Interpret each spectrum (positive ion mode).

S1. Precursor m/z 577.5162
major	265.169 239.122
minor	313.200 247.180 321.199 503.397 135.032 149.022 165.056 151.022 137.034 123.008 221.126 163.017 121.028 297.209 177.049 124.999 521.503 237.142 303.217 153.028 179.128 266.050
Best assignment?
Composition C37H69O4+; not identified further. This scan alone may not settle the call. Some main peaks are unassigned, so the spectrum may be mixed. Elutes at 28.0 min.

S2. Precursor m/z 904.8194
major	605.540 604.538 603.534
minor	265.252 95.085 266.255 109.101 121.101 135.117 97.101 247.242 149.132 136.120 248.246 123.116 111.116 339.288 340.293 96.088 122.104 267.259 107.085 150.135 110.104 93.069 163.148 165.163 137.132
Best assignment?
Composition C57H108NO6+; not identified further. What was isolated is the M+2 isotope of that ion. Elutes at 28.0 min.

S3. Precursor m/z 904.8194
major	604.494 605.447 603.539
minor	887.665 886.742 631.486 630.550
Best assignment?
Best ion formula, uncertain: C57H108NO6+. What was isolated is the M+2 isotope of that ion. Elutes at 28.0 min.

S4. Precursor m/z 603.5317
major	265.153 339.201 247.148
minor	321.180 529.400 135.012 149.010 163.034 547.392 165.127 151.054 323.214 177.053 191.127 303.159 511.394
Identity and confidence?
Composition C39H71O4+; not identified further. This scan alone may not settle the call. Some main peaks are unassigned, so the spectrum may be mixed. Elutes at 28.1 min.

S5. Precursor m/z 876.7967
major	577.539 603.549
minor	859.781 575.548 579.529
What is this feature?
Best ion formula, uncertain: C55H106NO6+. This scan alone may not settle the call. Elutes at 28.1 min.

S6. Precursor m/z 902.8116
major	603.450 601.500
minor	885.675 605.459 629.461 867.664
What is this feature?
Composition C57H108NO6+; not identified further. This scan alone may not settle the call. Some main peaks are unassigned, so the spectrum may be mixed. Elutes at 28.1 min.

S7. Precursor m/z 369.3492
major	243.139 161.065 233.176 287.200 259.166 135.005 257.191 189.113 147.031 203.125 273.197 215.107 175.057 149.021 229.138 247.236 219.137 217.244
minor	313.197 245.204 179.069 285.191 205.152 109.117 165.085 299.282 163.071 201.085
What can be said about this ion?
Composition C27H45+; not identified further. This scan alone may not settle the call. Some main peaks are unassigned, so the spectrum may be mixed. Elutes at 28.1 min.

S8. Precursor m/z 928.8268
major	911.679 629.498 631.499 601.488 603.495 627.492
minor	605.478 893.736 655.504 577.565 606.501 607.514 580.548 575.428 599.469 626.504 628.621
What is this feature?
Composition C59H110NO6+; not identified further. This scan alone may not settle the call. Elutes at 28.2 min.

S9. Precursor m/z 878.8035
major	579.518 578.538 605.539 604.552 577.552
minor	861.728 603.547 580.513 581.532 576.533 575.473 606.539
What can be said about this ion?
Best ion formula, uncertain: C55H106NO6+. What was isolated is the M+2 isotope of that ion. Elutes at 28.2 min.

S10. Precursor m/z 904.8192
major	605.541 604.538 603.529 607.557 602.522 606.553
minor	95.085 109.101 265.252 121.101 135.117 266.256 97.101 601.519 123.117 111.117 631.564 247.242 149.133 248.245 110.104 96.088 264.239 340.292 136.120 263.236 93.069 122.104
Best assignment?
Composition C57H108NO6+; not identified further. What was isolated is the M+2 isotope of that ion. Elutes at 28.2 min.

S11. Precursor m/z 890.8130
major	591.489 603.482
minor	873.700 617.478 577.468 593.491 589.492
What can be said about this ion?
Composition C56H108NO6+; not identified further. This scan alone may not settle the call. Elutes at 28.2 min.

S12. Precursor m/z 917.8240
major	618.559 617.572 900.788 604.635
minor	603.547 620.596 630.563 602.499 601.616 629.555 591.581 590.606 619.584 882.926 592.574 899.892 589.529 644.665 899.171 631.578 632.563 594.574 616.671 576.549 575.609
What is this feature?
Best ion formula, uncertain: C57H109N2O6+. Another ion of the same compound would help confirm this. (p = 0.89). Elutes at 28.2 min.
Assigned peaks: 620.596: C40H78NO3+ | 618.559: C40H74O4+• | 602.499: C37H66N2O4+• | 591.581: C38H75N2O2+ | 589.529: C37H69N2O3+

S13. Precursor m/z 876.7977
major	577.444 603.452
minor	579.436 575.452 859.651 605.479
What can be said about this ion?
Composition C55H106NO6+; not identified further. This scan alone may not settle the call. Some main peaks are unassigned, so the spectrum may be mixed. Elutes at 28.2 min.

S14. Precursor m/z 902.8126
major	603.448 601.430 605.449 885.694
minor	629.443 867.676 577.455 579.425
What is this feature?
Composition C57H108NO6+; not identified further. This scan alone may not settle the call. Some main peaks are unassigned, so the spectrum may be mixed. Elutes at 28.3 min.

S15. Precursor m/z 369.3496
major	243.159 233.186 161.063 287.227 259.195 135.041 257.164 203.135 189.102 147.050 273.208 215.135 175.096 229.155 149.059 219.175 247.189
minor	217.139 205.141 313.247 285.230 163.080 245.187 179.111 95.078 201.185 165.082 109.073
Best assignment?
Composition C27H45+; not identified further. This scan alone may not settle the call. Some main peaks are unassigned, so the spectrum may be mixed. Elutes at 28.3 min.

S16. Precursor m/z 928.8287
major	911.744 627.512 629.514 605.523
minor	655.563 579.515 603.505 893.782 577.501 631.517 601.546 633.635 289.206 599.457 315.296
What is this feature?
Best ion formula, uncertain: C59H110NO6+. This scan alone may not settle the call. Some main peaks are unassigned, so the spectrum may be mixed. Elutes at 28.3 min.

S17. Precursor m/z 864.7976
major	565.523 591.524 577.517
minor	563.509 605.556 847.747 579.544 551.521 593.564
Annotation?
Composition C54H106NO6+; not identified further. This scan alone may not settle the call. Elutes at 28.4 min.

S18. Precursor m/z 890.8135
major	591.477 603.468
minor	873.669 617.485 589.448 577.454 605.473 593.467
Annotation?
Composition C56H108NO6+; not identified further. This scan alone may not settle the call. Some main peaks are unassigned, so the spectrum may be mixed. Elutes at 28.4 min.

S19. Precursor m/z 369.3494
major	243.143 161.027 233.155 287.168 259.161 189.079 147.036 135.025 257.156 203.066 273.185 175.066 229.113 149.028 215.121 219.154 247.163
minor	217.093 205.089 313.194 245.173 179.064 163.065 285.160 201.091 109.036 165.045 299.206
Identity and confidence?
Composition C27H45+; not identified further. This scan alone may not settle the call. Some main peaks are unassigned, so the spectrum may be mixed. Elutes at 28.4 min.

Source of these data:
Sample origin: Homo sapiens
Mass spectrometer: LTQ Velos ETD
Clinical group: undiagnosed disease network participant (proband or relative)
Method: LC-MS/MS lipidomics positive mode
Material: blood plasma
Study: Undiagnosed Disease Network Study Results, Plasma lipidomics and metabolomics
